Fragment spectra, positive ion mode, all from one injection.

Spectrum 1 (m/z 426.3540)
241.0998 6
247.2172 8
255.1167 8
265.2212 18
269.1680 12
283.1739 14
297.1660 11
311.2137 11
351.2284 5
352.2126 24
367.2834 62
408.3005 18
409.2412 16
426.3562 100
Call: Tentative composition C25H48NO4+. Observed at 1086 s.

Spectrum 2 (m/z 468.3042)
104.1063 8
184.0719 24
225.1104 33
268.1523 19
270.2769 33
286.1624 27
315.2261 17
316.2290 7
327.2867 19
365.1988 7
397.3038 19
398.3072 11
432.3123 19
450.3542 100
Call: Tentative composition C22H47NO7P+. Observed at 1217 s.

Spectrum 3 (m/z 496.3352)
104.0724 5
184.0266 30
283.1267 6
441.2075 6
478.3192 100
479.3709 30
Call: Composition C24H51NO7P+; not identified further. This scan alone may not settle the call. Observed at 1208 s.

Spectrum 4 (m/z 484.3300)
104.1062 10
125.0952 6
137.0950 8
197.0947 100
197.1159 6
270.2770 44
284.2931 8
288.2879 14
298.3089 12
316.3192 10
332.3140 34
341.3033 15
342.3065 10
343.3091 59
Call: Fragments with one fitting formula: 137.0950 C9H13O+, 125.0952 C8H13O+, 104.1062 C5H14NO+. No formula scored well. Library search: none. Observed at 1328 s.

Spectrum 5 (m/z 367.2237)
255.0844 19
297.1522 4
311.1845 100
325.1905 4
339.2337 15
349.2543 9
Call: Tentative composition C24H31O3+. Another ion of the same compound would help confirm this. Some main peaks are unassigned, so the spectrum may be mixed. Observed at 1196 s.

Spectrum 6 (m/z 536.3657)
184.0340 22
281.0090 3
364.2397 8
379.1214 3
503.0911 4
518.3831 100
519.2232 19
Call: Composition C27H55NO7P+; not identified further. This scan alone may not settle the call. Some main peaks are unassigned, so the spectrum may be mixed. Observed at 1197 s.

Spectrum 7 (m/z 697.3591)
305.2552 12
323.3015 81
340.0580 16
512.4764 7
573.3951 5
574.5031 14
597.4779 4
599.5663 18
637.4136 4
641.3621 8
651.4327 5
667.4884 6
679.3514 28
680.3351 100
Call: Neutral losses: NH3 to 680.3351. Tentative formulas, best first: C36H54N2NaO10+, score 0.61. The first would be C36H54N2O10 as [M+Na]+. If C36H54N2NaO10+: main product ions: 680.3351 C36H51NNaO10+, 679.3514 C36H52N2NaO9+, 641.3621 C35H54NaO9+, 323.3015 C18H40N2NaO+. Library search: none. Observed at 1088 s.

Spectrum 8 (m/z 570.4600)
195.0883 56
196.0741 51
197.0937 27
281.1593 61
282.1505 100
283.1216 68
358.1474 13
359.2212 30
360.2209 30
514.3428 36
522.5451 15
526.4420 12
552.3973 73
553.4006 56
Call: No formula scored well. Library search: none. Observed at 1422 s.

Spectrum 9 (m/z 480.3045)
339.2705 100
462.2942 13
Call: Composition C23H47NO7P+; not identified further. This scan alone may not settle the call. Observed at 1083 s.

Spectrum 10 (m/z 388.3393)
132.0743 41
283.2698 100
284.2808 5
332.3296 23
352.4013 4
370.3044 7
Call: Tentative composition C22H46NO4+. This scan alone may not settle the call. Observed at 1382 s.

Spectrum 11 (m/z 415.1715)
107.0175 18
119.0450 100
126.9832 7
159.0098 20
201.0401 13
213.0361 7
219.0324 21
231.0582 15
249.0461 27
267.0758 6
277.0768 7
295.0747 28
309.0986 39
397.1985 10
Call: Composition C23H27O7+; not identified further. This scan alone may not settle the call. Some main peaks are unassigned, so the spectrum may be mixed. Observed at 1168 s.

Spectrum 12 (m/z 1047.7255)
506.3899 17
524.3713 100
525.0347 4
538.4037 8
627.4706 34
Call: Composition C52H109N2O14P2+; not identified further. This scan alone may not settle the call. Some main peaks are unassigned, so the spectrum may be mixed. Observed at 1287 s.

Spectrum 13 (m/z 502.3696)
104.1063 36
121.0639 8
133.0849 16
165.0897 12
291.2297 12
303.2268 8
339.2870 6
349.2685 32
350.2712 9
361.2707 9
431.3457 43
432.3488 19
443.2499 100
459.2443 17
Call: Tentative composition C27H52NO7+. Some main peaks are unassigned, so the spectrum may be mixed. Observed at 1159 s.

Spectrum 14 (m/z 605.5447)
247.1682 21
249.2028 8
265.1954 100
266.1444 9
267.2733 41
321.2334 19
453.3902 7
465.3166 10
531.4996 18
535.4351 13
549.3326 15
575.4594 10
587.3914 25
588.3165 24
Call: Composition C39H73O4+; not identified further. This scan alone may not settle the call. Observed at 1346 s.

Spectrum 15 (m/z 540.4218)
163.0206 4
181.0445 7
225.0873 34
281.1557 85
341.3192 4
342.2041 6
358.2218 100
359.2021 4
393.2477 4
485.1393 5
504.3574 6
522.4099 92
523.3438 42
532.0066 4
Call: Tentative composition C31H58NO6+. Observed at 1079 s.

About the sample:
Species: Homo sapiens
Instrument: LTQ Orbitrap Velos
Preparation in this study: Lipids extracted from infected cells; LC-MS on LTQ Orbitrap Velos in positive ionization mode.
Dose: MOI 5
Treatment: mock infection
Time: 0 h post-infection
Method: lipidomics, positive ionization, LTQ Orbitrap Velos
Strain: 2B4
Material: cells
Data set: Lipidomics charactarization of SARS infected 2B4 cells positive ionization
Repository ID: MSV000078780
